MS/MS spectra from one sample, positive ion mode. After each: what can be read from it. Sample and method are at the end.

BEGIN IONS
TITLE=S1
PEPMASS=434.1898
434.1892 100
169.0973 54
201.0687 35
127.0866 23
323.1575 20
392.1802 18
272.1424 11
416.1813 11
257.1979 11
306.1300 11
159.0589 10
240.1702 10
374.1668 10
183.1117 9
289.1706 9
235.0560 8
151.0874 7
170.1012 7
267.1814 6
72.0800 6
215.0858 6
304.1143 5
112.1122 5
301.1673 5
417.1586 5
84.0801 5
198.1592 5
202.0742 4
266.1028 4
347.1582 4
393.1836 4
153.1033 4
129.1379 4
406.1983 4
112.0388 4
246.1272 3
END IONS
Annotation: Ion C17H32N5O4S2+, likely [M+H]+ of C17H31N5O4S2; structure open. Likely class: Carboxylic acids and derivatives. Retention time: 25 s.
Assigned peaks: m/z 434.1892 C17H32N5O4S2+ (precursor); m/z 417.1586 C17H29N4O4S2+ loss of NH3; m/z 374.1668 C15H28N5O2S2+ loss of C2H4O2; m/z 306.1300 C12H24N3O2S2+ loss of C5H8N2O2; m/z 304.1143 C12H22N3O2S2+ loss of C5H10N2O2; m/z 301.1673 C13H25N4O2S+ loss of C4H7NO2S; m/z 272.1424 C12H22N3O2S+ loss of C5H10N2O2S; m/z 267.1814 C13H23N4O2+ loss of C4H9NO2S2; m/z 266.1028 C14H20NS2+ loss of C3H12N4O4; m/z 240.1702 C12H22N3O2+ loss of C5H10N2O2S2; m/z 198.1592 C10H20N3O+; m/z 183.1117 C9H15N2O2+; m/z 169.0973 C8H13N2O2+; m/z 159.0589 C6H11N2OS+; m/z 129.1379 C7H17N2+; m/z 127.0866 C6H11N2O+; m/z 112.1122 C7H14N+; m/z 112.0388 C5H6NO2+; m/z 84.0801 C5H10N+; m/z 72.0800 C4H10N+

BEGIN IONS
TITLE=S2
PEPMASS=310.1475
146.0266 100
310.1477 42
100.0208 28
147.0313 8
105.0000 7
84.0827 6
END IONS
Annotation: Ion formula probably C16H24NO3S+. Retention time: 139 s.
Candidates for C16H23NO3S [M+H]+, with the chance of each: CCC(C)(C)c1ccc(OCC2NC(C(=O)O)CS2)cc1: 10%; Cc1ccc(C(C)(C)C)c(OCC2NC(C(=O)O)CS2)c1: 8%; other: 82%
Assigned peaks: m/z 310.1477 C16H24NO3S+ (precursor); m/z 146.0266 C5H8NO2S+ loss of C11H16O; m/z 105.0000 C3H5O2S+; m/z 100.0208 C4H6NS+

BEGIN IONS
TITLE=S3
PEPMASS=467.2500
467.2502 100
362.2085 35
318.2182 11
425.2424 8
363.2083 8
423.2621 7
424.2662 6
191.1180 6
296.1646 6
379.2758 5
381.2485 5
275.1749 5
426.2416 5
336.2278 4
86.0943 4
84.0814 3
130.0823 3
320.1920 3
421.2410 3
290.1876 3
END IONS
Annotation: Ion formula probably C22H35N4O7+. Retention time: 153 s.
Candidates for C22H34N4O7 [M+H]+, with the chance of each: CC(=O)NC(CCCCN=c1ccn(CCCCC(NC(C)=O)C(=O)O)c(C)c1O)C(=O)O: 23%; other: 77%
Assigned peaks: m/z 467.2502 C22H35N4O7+ (precursor); m/z 421.2410 C21H33N4O5+ loss of CH2O2; m/z 381.2485 C19H33N4O4+ loss of C3H2O3; m/z 363.2083 C16H31N2O7+ loss of C6H4N2; m/z 336.2278 C18H30N3O3+ loss of C4H5NO4; m/z 296.1646 C19H22NO2+ loss of C3H13N3O5; m/z 290.1876 C21H24N+ loss of CH11N3O7; m/z 275.1749 C16H23N2O2+ loss of C6H12N2O5; m/z 191.1180 C11H15N2O+; m/z 84.0814 C5H10N+

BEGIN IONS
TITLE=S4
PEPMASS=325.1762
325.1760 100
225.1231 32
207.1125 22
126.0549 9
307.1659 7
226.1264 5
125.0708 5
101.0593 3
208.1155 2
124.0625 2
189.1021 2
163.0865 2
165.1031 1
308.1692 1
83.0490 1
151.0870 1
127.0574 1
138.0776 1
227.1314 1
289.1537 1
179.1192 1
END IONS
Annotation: Ion C16H25N2O5+, likely [M+H]+ of C16H24N2O5; structure open. A better scan would help confirm this. Retention time: 165 s.
Candidates for C16H24N2O5 [M+H]+, with the chance of each: Z-DAP(BOC)-OL, CC(C)(C)OC(=O)NCC(CO)NC(=O)OCc1ccccc1: 9%; CC(C)(C)OC(=O)NC(CO)CNC(=O)OCc1ccccc1: 6%; other: 85%
Assigned peaks: m/z 325.1760 C16H25N2O5+ (precursor); m/z 307.1659 C16H23N2O4+ loss of H2O; m/z 225.1231 C11H17N2O3+ loss of C5H8O2; m/z 207.1125 C11H15N2O2+ loss of C5H10O3; m/z 189.1021 C11H13N2O+ loss of C5H12O4; m/z 163.0865 C9H11N2O+ loss of C7H14O4; m/z 126.0549 C6H8NO2+ loss of C10H17NO3; m/z 125.0708 C6H9N2O+; m/z 101.0593 C5H9O2+

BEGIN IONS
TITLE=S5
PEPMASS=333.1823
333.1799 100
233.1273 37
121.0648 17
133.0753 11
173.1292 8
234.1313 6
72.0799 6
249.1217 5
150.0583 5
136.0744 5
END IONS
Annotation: Ion formula probably C18H25N2O4+. A better scan would help confirm this. Retention time: 174 s.
Assigned peaks: m/z 333.1799 C18H25N2O4+ (precursor); m/z 249.1217 C13H17N2O3+ loss of C5H8O; m/z 233.1273 C13H17N2O2+ loss of C5H8O2; m/z 136.0744 C8H10NO+ loss of C10H15NO3; m/z 133.0753 C8H9N2+; m/z 121.0648 C8H9O+; m/z 72.0799 C4H10N+

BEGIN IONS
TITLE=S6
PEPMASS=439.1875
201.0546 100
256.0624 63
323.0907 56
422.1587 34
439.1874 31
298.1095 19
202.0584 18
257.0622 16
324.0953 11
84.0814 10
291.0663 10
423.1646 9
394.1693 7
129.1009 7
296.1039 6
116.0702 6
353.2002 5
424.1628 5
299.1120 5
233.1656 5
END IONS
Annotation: Ion C24H27N2O6+, likely [M+H]+ of C24H26N2O6; structure open. Retention time: 196 s.
Assigned peaks: m/z 439.1874 C24H27N2O6+ (precursor); m/z 422.1587 C24H24NO6+ loss of NH3; m/z 323.0907 C19H15O5+ loss of C5H12N2O; m/z 296.1039 C21H14NO+ loss of C3H13NO5; m/z 201.0546 C12H9O3+; m/z 129.1009 C6H13N2O+; m/z 116.0702 C5H10NO2+; m/z 84.0814 C5H10N+

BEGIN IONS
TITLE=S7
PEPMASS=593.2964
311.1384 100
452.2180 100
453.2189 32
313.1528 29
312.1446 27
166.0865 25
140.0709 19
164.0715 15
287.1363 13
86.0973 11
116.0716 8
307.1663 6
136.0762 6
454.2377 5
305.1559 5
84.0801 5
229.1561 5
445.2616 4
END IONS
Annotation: Ion C32H41N4O7+, likely [M+H]+ of C32H40N4O7; structure open. Likely class: Tetrapyrroles and derivatives. Retention time: 215 s.
Assigned peaks: m/z 454.2377 C30H32NO3+ loss of C2H9N3O4; m/z 313.1528 C18H21N2O3+; m/z 311.1384 C18H19N2O3+; m/z 287.1363 C16H19N2O3+; m/z 166.0865 C9H12NO2+; m/z 140.0709 C7H10NO2+; m/z 136.0762 C8H10NO+; m/z 84.0801 C5H10N+

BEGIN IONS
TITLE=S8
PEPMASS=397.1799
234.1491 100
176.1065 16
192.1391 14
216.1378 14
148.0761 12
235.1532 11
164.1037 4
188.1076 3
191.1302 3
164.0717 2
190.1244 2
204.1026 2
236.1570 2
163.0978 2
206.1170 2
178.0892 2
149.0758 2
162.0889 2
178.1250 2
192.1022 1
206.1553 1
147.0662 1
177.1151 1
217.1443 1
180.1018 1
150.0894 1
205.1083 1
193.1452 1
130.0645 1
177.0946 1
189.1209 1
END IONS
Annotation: Ion formula probably C19H29N2O5S+. Retention time: 219 s.
Assigned peaks: m/z 234.1491 C14H20NO2+ loss of C5H9NO3S; m/z 216.1378 C14H18NO+ loss of C5H11NO4S; m/z 176.1065 C11H14NO+; m/z 148.0761 C9H10NO+

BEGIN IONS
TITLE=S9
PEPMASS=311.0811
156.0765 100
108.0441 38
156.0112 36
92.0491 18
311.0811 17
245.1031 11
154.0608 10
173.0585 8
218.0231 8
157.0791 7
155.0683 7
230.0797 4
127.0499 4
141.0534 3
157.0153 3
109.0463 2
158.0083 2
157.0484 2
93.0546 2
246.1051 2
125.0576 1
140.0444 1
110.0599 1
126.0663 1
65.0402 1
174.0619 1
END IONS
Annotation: [M+H]+ of C12H14N4O4S, probably Sulfadimethoxine, COc1cc(NS(=O)(=O)c2ccc(N)cc2)nc(OC)n1. Likely class: Benzene and substituted derivatives. Retention time: 233 s.
Candidates for C12H14N4O4S [M+H]+, with the chance of each: Sulfadimethoxine, COc1cc(NS(=O)(=O)c2ccc(N)cc2)nc(OC)n1: 79%; sulphamoprine, COc1cc(OC)nc(NS(=O)(=O)c2ccc(N)cc2)n1: 9%; Sulfadoxine, COc1ncnc(NS(=O)(=O)c2ccc(N)cc2)c1OC: 5%; other: 7%
Assigned peaks: m/z 311.0811 C12H15N4O4S+ (precursor); m/z 245.1031 C12H13N4O2+ loss of H2O2S; m/z 218.0231 C6H8N3O4S+ loss of C6H7N; m/z 156.0765 C6H10N3O2+ loss of C6H5NO2S; m/z 156.0112 C6H6NO2S+ loss of C6H9N3O2; m/z 154.0608 C6H8N3O2+ loss of C6H7NO2S; m/z 108.0441 C6H6NO+; m/z 92.0491 C6H6N+

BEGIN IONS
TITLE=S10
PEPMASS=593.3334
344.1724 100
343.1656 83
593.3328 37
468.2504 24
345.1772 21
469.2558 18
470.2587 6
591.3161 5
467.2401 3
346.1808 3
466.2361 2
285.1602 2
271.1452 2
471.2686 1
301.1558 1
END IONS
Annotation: Ion C33H45N4O6+, likely [M+H]+ of C33H44N4O6; structure open. Likely class: Tetrapyrroles and derivatives. Retention time: 247 s.
Candidates for C33H44N4O6 [M+H]+, with the chance of each: CCC1=C(C)C(=O)NC1CC1=NC(=Cc2[nH]c(CC3NC(=O)C(CC)C3C)c(C)c2CCC(=O)O)C(CCC(=O)O)=C1C (in silico): 12%; CCC=C(C)C(Cc1[nH]c(C=C2N=C(CC3NC(=O)C(C)=C3CC)C(C)=C2CCC(=O)O)c(CCC(=O)O)c1C)NC=O: 4%; other: 84%
Assigned peaks: m/z 593.3328 C33H45N4O6+ (precursor); m/z 469.2558 C28H37O6+ loss of C5H8N4; m/z 344.1724 C22H22N3O+

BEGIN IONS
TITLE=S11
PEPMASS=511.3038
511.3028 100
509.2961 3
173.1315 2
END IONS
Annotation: Ion formula probably C29H44NaO6+. A better scan would help confirm this. Retention time: 293 s.

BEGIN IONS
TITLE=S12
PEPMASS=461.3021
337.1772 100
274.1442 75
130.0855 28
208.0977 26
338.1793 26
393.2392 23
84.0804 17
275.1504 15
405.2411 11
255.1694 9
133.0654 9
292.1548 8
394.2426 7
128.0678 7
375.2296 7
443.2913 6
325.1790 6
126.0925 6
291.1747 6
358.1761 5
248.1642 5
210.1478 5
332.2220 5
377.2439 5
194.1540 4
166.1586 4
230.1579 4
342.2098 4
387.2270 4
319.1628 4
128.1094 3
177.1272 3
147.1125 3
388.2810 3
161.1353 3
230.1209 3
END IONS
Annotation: Ion C26H41N2O5+, likely [M+H]+ of C26H40N2O5; structure open. Retention time: 298 s.

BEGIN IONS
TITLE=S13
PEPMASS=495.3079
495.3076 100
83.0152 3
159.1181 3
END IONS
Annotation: Ion formula C29H44NaO5+; adduct and structure open. This ion alone may not settle the call. Retention time: 309 s.

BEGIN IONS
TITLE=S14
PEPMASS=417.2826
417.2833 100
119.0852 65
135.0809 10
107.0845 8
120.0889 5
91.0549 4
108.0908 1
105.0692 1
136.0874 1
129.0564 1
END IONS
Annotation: Ion formula probably C20H42NaO7+. This ion alone may not settle the call. Retention time: 349 s.
Assigned peaks: m/z 417.2833 C20H42NaO7+ (precursor); m/z 135.0809 C9H11O+; m/z 119.0852 C9H11+; m/z 107.0845 C8H11+; m/z 91.0549 C7H7+

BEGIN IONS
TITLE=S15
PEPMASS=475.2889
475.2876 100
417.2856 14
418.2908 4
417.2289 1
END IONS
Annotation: Ion C22H44NaO9+, likely [M+Na]+ of C22H44O9; structure open. A better scan would help confirm this. Retention time: 352 s.
Candidates for C22H44O9 [M+Na]+, with the chance of each: CCCCCCCCOCCOCCOCCOCCOCCOCCOCC(=O)O: 33%; other: 67%
Assigned peaks: m/z 475.2876 C22H44NaO9+ (precursor); m/z 417.2856 C22H41O7+ loss of H3NaO2

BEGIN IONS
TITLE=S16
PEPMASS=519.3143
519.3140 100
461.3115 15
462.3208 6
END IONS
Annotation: [M+Na]+ of C24H48O10; best candidate, uncertain: CCCCCCCCOCCOCCOCCOCCOCCOCCOCCOCC(=O)O. Retention time: 354 s.
Candidates for C24H48O10 [M+Na]+, with the chance of each: CCCCCCCCOCCOCCOCCOCCOCCOCCOCCOCC(=O)O: 55%; other: 45%
Assigned peaks: m/z 519.3140 C24H48NaO10+ (precursor); m/z 461.3115 C24H45O8+ loss of H3NaO2

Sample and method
Organism or sample type: Mus musculus
Instrument: maXis
This injection: material: fecal pellet; time: post-injection day 1; method: C18 UHPLC maXis positive; extract: 50% methanol; genotype: ChAT-Cre; treatment: DREADD stimulation; latitude and longitude as deposited: 34.15 N, 118.14 W
Study: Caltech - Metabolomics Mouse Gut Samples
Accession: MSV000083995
